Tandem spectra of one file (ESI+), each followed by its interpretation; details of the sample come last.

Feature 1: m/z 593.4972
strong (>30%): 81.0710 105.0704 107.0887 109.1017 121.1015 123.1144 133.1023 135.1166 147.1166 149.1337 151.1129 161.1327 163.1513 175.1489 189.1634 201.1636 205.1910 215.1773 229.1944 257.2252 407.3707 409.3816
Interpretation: Tentative composition C40H65O3+. Another ion of the same compound would help confirm this. Elutes at 19.0 min.
Annotated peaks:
409.3816 C30H49+ (loss of C10H16O3)
407.3707 C30H47+ (loss of C10H18O3)
257.2252 C19H29+
229.1944 C17H25+
215.1773 C16H23+
201.1636 C15H21+
189.1634 C14H21+
175.1489 C13H19+
161.1327 C12H17+
151.1129 C10H15O+
147.1166 C11H15+
135.1166 C10H15+
133.1023 C10H13+
109.1017 C8H13+
105.0704 C8H9+
81.0710 C6H9+

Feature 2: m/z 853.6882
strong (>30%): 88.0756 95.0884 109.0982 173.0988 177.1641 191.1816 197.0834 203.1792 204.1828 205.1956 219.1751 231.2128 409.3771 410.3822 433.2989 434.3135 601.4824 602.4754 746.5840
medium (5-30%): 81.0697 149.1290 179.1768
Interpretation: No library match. Formula: undetermined. Low-mass fragments fit 88.0756 C4H10NO+. Elutes at 19.0 min.

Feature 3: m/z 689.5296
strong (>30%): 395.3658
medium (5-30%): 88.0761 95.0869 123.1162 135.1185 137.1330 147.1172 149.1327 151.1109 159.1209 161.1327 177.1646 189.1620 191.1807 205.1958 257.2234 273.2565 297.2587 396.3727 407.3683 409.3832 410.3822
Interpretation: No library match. Formula: undetermined. Low-mass fragments fit 137.1330 C10H17+, 95.0869 C7H11+, 88.0761 C4H10NO+. Elutes at 19.1 min.

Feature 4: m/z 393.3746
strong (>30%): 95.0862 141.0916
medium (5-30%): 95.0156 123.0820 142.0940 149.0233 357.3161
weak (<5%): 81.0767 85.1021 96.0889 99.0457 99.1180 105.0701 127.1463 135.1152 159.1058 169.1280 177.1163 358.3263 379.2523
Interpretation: C26H49O2+; most likely C26H48O2 as [M+H]+. No structure assigned. Class: Fatty Acyls. Elutes at 19.1 min.
Annotated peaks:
141.0916 C8H13O2+
123.0820 C8H11O+
95.0862 C7H11+

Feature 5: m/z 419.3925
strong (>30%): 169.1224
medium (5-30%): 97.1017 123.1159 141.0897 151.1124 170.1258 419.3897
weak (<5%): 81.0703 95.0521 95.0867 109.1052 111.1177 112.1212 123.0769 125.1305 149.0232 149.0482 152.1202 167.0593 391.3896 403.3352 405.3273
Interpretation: Tentative composition C28H51O2+. Elutes at 19.1 min.
Ranked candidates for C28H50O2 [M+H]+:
[(Z)-octadec-9-enyl] 3-cyclohexyl-2-methylprop-2-enoate, CCCCCCCCC=CCCCCCCCCOC(=O)C(C)=CC1CCCCC1 (0.16)
CCCCCCCCC=CCCCCCCCCOC(=O)C1C(C=C(C)C)C1(C)C (in silico) (0.09)
none of these (0.75)
Annotated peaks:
419.3897 precursor
169.1224 C10H17O2+
151.1124 C10H15O+
141.0897 C8H13O2+
123.1159 C9H15+
97.1017 C7H13+

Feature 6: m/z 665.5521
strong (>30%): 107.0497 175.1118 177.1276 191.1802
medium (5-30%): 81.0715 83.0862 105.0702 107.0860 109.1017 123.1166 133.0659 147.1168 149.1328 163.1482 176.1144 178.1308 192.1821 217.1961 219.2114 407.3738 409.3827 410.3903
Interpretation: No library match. Ranked ion formulas (unconfirmed): C44H73O4+, score 0.49. Low-mass fragments fit 109.1017 C8H13+, 107.0860 C8H11+, 83.0862 C6H11+, 81.0715 C6H9+. Elutes at 19.2 min.

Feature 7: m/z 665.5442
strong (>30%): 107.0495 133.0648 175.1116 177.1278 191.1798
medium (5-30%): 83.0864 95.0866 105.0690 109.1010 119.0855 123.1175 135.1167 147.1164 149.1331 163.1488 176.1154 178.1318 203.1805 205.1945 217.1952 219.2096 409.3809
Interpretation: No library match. Formula: undetermined. Low-mass fragments fit 163.1488 C12H19+, 123.1175 C9H15+, 95.0866 C7H11+, 83.0864 C6H11+. Elutes at 19.2 min.

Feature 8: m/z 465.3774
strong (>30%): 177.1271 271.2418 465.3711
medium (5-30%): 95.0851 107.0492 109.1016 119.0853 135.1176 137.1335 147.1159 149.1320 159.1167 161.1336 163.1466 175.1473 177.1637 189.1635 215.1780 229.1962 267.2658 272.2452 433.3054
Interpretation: Tentative composition C32H49O2+. Elutes at 19.2 min.
Annotated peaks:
465.3711 precursor
271.2418 C20H31+ (loss of C12H18O2)
267.2658 C18H35O+ (loss of C14H14O)
229.1962 C17H25+
215.1780 C16H23+
189.1635 C14H21+
177.1637 C13H21+
177.1271 C12H17O+
175.1473 C13H19+
163.1466 C12H19+
161.1336 C12H17+
159.1167 C12H15+
147.1159 C11H15+
137.1335 C10H17+
135.1176 C10H15+
119.0853 C9H11+
109.1016 C8H13+
107.0492 C7H7O+
95.0851 C7H11+

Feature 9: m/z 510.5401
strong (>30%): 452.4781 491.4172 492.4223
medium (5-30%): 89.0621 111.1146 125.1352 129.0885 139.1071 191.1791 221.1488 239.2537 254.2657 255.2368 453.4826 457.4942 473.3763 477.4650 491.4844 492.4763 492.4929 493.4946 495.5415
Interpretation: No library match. Formula: undetermined. Elutes at 19.2 min.

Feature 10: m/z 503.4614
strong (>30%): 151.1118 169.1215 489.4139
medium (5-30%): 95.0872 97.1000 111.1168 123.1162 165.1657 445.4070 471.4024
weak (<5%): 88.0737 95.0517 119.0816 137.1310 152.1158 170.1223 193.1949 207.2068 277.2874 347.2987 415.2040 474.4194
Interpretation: Tentative composition C32H59N2O2+. Another ion of the same compound would help confirm this. Elutes at 19.3 min.
Annotated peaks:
445.4070 C30H53O2+ (loss of C2H6N2)
193.1949 C14H25+
169.1215 C10H17O2+
151.1118 C10H15O+
137.1310 C10H17+
123.1162 C9H15+
111.1168 C8H15+
97.1000 C7H13+
95.0872 C7H11+
88.0737 C4H10NO+

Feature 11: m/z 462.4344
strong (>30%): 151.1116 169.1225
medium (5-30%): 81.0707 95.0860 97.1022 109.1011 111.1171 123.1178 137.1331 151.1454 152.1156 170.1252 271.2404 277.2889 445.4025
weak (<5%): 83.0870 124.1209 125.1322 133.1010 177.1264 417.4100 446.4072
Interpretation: C30H56NO2+; most likely C30H52O2 as [M+NH4]+. No structure assigned. Elutes at 19.3 min.
Annotated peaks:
445.4025 C30H53O2+ (loss of NH3)
277.2889 C20H37+ (loss of C10H19NO2)
169.1225 C10H17O2+
151.1116 C10H15O+
137.1331 C10H17+
123.1178 C9H15+
111.1171 C8H15+
109.1011 C8H13+
97.1022 C7H13+
95.0860 C7H11+
81.0707 C6H9+

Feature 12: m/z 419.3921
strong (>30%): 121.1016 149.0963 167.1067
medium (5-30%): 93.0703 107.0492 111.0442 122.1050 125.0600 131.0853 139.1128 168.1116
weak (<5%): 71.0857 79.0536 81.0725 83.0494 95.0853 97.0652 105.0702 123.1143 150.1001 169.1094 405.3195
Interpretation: Tentative composition C28H51O2+. Elutes at 19.6 min.
Annotated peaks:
167.1067 C10H15O2+
149.0963 C10H13O+
139.1128 C9H15O+
131.0853 C10H11+
125.0600 C7H9O2+
111.0442 C6H7O2+
107.0492 C7H7O+
93.0703 C7H9+

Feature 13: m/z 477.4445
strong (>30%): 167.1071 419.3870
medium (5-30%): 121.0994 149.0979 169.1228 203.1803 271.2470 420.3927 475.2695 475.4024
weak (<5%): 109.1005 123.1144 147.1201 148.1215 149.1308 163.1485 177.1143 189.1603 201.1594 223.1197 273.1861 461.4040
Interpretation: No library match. Ranked ion formulas (unconfirmed): C30H57N2O2+, score 0.15. Elutes at 19.6 min.

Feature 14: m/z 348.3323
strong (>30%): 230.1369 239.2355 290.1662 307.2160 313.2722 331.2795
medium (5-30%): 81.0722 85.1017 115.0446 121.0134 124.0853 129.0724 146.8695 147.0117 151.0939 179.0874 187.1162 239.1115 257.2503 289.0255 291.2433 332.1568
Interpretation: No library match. Formula: undetermined. Low-mass fragments fit 85.1017 C6H13+. Elutes at 19.6 min.

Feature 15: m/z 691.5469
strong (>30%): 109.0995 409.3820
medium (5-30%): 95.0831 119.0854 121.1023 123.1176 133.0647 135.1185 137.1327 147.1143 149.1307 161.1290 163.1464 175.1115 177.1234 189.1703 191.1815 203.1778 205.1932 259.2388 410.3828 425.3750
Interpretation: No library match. Formula: undetermined. Low-mass fragments fit 137.1327 C10H17+, 123.1176 C9H15+. Elutes at 19.7 min.

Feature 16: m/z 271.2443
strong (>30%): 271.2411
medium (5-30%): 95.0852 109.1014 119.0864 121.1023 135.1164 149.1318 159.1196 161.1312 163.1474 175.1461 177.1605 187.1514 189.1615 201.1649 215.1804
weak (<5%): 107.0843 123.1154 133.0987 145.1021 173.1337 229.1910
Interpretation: Tentative composition C20H31+. Elutes at 19.7 min.
Annotated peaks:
271.2411 precursor
215.1804 C16H23+ (loss of C4H8)
201.1649 C15H21+ (loss of C5H10)
189.1615 C14H21+ (loss of C6H10)
175.1461 C13H19+ (loss of C7H12)
173.1337 C13H17+ (loss of C7H14)
163.1474 C12H19+ (loss of C8H12)
161.1312 C12H17+ (loss of C8H14)
145.1021 C11H13+ (loss of C9H18)
135.1164 C10H15+ (loss of C10H16)
123.1154 C9H15+ (loss of C11H16)
119.0864 C9H11+ (loss of C11H20)
109.1014 C8H13+ (loss of C12H18)
107.0843 C8H11+ (loss of C12H20)
95.0852 C7H11+ (loss of C13H20)

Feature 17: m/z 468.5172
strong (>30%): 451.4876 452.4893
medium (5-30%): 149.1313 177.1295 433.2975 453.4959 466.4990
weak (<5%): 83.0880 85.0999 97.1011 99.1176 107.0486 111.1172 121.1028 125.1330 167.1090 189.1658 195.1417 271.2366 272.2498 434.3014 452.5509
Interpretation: C31H66NO+; most likely C31H62O as [M+NH4]+. No structure assigned. A better scan would help confirm this. Elutes at 19.8 min.
Annotated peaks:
451.4876 C31H63O+ (loss of NH3)
97.1011 C7H13+

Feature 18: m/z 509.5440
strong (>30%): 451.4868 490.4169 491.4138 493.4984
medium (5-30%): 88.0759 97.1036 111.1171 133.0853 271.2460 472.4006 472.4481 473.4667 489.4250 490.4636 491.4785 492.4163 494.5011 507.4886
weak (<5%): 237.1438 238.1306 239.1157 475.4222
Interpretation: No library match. Formula: undetermined. Low-mass fragments fit 111.1171 C8H15+, 88.0759 C4H10NO+. Elutes at 19.9 min.

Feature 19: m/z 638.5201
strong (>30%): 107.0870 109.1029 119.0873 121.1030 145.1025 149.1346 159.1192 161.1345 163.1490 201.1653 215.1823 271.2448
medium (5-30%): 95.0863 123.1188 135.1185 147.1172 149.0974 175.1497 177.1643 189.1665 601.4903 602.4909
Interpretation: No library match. Formula: undetermined. Low-mass fragments fit 163.1490 C12H19+, 107.0870 C8H11+, 95.0863 C7H11+. Elutes at 19.9 min.

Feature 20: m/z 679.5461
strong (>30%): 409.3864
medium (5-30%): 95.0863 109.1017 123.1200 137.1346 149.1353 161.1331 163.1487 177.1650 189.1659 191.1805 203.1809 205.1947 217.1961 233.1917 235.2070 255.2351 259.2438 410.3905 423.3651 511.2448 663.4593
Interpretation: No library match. Ranked ion formulas (unconfirmed): C48H71O2+, score 0.26. Low-mass fragments fit 163.1487 C12H19+, 109.1017 C8H13+, 95.0863 C7H11+. Elutes at 19.9 min.

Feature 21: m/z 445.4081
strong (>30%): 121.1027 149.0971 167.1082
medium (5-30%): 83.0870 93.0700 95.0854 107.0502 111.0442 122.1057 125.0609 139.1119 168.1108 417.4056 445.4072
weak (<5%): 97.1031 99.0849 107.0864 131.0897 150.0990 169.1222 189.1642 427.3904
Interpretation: Tentative composition C30H53O2+. A better scan would help confirm this. Elutes at 19.9 min.
Annotated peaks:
417.4056 C29H53O+ (loss of CO)
169.1222 C10H17O2+
167.1082 C10H15O2+
149.0971 C10H13O+
139.1119 C9H15O+
125.0609 C7H9O2+
111.0442 C6H7O2+
107.0502 C7H7O+
95.0854 C7H11+
93.0700 C7H9+
83.0870 C6H11+

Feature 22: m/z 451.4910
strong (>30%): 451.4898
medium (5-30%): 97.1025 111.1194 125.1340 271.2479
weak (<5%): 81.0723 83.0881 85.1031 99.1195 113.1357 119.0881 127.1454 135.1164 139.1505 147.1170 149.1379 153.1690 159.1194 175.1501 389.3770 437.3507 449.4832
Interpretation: Tentative composition C31H63O+. A better scan would help confirm this. Elutes at 20.0 min.

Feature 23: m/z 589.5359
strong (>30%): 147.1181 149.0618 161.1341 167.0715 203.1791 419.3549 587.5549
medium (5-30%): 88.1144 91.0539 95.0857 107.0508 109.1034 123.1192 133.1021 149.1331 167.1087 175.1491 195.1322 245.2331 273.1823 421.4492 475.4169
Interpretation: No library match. Formula: undetermined. Elutes at 20.0 min.

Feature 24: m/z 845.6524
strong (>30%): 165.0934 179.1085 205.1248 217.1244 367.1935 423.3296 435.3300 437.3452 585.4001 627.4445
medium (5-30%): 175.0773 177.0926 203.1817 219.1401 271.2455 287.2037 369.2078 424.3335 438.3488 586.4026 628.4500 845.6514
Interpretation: The ion at 423.3296 would be the monomer if this is a proton-bound dimer. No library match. Formula: undetermined. Elutes at 20.0 min.

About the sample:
Source given for the study: eudicotyledons
Mass spectrometer: Maxis II q-TOF
Preparation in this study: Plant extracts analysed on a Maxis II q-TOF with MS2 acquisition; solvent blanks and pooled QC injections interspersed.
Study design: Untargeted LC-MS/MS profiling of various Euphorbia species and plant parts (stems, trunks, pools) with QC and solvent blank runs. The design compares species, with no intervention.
Sample metadata: material: stem
Title: Various plant parts
Repository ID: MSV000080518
